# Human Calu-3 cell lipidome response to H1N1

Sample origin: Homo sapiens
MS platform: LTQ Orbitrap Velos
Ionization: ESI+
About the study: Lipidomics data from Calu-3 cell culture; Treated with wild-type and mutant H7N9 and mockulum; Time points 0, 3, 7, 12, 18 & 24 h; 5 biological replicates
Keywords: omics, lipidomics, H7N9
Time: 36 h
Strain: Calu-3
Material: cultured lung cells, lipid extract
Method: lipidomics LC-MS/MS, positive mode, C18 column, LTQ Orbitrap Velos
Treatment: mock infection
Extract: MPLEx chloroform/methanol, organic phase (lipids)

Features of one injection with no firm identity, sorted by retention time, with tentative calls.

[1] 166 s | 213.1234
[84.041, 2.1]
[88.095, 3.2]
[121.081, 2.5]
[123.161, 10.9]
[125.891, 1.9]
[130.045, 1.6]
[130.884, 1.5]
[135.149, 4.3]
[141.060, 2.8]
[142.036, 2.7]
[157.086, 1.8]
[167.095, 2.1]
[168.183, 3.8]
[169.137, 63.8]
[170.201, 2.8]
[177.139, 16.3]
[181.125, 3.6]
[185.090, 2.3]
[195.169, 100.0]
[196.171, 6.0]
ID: Ion formula C10H17N2O3+; adduct and structure open. This scan alone may not settle the call. Some main peaks are unassigned, so the spectrum may be mixed.

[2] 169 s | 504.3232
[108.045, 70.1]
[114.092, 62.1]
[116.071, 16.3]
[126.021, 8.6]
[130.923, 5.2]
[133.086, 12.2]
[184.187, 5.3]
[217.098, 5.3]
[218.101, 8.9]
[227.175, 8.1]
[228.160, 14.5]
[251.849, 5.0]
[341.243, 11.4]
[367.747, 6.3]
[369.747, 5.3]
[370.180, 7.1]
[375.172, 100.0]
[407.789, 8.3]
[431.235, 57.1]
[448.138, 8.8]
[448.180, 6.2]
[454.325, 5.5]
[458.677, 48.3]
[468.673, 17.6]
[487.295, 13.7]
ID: Best ion formula, uncertain: C29H47NO4P+. This scan alone may not settle the call.
Peak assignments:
217.098: C10H18O3P+
375.172: C21H28O4P+
431.235: C25H36O4P+
487.295: C29H44O4P+

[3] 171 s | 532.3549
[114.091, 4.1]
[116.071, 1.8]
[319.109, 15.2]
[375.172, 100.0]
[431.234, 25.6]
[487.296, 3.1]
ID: Ranked ion formulas (unconfirmed): C31H51NO4P+ 0.72; C33H46N3O3+ 0.09. The first would be C31H50NO4P as [M+H]+. If C31H51NO4P+: assigned ions: 431.234 C25H36O4P+, 375.172 C21H28O4P+, 319.109 C17H20O4P+, 114.091 C6H12NO+. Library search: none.

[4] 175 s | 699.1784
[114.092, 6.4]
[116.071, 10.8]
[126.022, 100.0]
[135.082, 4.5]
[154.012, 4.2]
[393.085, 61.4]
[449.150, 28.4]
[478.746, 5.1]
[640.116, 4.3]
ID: Small ions: 116.071 C5H10NO2+, 114.092 C6H12NO+. Formula: undetermined. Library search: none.

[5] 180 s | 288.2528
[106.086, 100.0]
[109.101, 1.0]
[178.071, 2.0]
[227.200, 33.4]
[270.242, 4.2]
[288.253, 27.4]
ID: Likely Lauryl diethanolamide, CCCCCCCCCCCC(=O)N(CCO)CCO or a close isomer (C16H33NO3, [M+H]+). Likely class: Fatty Acyls.
Candidates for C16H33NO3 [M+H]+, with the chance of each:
0.43 Lauryl diethanolamide, CCCCCCCCCCCC(=O)N(CCO)CCO
0.57 other
Peak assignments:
106.086: C4H12NO2+
227.200: C14H27O2+
270.242: C16H32NO2+
288.253: C16H34NO3+ (precursor)

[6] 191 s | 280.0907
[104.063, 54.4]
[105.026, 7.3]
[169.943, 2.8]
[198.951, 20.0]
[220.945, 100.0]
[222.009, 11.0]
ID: Ion formula C8H20NNaO6P+; adduct and structure open. This scan alone may not settle the call. Some main peaks are unassigned, so the spectrum may be mixed.

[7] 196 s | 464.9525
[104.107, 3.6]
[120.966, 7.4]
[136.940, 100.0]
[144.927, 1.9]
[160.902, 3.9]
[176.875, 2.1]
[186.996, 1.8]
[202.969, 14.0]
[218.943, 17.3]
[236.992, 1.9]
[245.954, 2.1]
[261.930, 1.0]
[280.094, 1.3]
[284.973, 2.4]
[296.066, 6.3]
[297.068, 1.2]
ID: Reads as inorganic or metal-containing ion.

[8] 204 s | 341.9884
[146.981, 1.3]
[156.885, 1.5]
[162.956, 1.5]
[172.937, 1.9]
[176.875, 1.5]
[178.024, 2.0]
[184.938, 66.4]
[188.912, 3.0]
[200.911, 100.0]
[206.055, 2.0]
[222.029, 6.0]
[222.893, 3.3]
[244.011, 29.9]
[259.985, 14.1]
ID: Reads as inorganic or metal-containing ion.

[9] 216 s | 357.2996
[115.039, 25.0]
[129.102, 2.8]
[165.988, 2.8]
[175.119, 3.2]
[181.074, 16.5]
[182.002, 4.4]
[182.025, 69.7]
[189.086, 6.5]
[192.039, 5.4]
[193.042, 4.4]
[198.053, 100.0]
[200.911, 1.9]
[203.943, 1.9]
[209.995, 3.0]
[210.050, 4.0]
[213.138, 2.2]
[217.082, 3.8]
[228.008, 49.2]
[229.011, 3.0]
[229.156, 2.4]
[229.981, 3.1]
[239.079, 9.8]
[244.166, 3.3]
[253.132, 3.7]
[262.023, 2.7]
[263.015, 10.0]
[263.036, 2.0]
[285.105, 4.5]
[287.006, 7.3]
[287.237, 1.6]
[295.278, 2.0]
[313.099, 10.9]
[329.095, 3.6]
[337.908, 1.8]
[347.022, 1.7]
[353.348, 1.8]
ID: Best ion formula, uncertain: C21H41O4+. This scan alone may not settle the call. Some main peaks are unassigned, so the spectrum may be mixed.

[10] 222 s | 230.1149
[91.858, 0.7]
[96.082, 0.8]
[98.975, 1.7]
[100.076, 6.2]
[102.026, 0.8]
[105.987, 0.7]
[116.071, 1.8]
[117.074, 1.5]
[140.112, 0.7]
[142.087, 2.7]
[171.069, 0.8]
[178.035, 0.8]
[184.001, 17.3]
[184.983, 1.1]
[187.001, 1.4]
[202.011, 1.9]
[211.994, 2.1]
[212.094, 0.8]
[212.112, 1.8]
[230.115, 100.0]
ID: Small ions: 142.087 C7H12NO2+, 116.071 C5H10NO2+, 100.076 C5H10NO+. Formula: undetermined. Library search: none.

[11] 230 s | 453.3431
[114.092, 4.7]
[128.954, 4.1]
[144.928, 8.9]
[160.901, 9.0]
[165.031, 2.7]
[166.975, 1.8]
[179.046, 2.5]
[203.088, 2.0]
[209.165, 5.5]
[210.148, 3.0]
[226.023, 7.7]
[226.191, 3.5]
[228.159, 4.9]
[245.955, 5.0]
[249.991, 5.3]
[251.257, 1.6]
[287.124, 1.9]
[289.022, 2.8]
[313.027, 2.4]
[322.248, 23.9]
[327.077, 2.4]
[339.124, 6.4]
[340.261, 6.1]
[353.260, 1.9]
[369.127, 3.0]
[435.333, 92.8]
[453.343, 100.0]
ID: Likely formula C24H44N4O4 ([M+H]+, ion C24H45N4O4+).
Candidates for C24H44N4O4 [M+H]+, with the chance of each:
0.30 O=C1CCCCCNC(=O)CCCCCNC(=O)CCCCCNC(=O)CCCCCN1
0.07 CC1CCCC(=O)NCCCCCC(=O)NCCCCCC(=O)NCCCCCC(=O)N1 (in silico)
0.63 other
Peak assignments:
114.092: C6H12NO+
209.165: C12H21N2O+
322.248: C18H32N3O2+
435.333: C24H43N4O3+
453.343: C24H45N4O4+ (precursor)

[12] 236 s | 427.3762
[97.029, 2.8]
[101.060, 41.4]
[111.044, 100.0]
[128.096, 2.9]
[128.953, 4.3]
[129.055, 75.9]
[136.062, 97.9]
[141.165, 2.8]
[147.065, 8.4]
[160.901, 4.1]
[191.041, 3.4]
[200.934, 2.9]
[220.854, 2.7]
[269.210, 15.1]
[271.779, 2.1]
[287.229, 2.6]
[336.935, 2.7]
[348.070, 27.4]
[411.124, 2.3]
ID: Small ions: 136.062 C5H6N5+, 129.055 C6H9O3+, 111.044 C6H7O2+, 101.060 C5H9O2+. Commonly read as 136.062 (protonated adenine), though other structures fit. Formula: undetermined. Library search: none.

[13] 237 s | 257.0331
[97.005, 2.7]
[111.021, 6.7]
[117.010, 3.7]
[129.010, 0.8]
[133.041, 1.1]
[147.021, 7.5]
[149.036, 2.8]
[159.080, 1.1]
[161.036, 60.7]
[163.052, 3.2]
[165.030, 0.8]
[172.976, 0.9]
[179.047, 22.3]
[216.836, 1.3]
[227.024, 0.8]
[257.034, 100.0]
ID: Likely formula C7H14O6P2 ([M+H]+, ion C7H15O6P2+).
Candidates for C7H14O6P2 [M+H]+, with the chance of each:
0.10 COP1OCC2(CO1)COP(OC)OC2
0.10 CP1(=O)OCC2(CO1)COP(C)(=O)OC2
0.05 COC1OP(OC)OCC12COPOC2
0.75 other
Peak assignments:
97.005: CH6O3P+
111.021: C2H8O3P+
147.021: C5H8O3P+
149.036: C5H10O3P+
161.036: C6H10O3P+
163.052: C6H12O3P+
257.034: C7H15O6P2+ (precursor)

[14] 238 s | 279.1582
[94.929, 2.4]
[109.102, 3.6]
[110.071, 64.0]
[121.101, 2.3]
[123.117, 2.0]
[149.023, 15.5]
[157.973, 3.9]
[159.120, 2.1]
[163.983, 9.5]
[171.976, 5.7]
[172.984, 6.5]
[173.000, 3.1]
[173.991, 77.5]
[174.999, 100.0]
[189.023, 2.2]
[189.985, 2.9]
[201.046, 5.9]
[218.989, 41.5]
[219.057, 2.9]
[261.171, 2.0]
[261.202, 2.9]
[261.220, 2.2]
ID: Best ion formula, uncertain: C16H23O4+.

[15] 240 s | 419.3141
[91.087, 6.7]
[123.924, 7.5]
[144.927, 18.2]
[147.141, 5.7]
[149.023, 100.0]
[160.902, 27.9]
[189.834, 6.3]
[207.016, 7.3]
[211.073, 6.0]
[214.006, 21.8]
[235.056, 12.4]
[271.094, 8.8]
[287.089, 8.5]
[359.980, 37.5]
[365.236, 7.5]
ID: Best ion formula, uncertain: C26H43O4+. This scan alone may not settle the call.

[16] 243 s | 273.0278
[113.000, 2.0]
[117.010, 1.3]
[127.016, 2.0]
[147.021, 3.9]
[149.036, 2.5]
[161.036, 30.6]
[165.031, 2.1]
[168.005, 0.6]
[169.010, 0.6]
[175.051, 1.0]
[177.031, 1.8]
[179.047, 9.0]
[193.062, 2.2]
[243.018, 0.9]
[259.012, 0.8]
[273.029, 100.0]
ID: Reads as metal adduct ion.
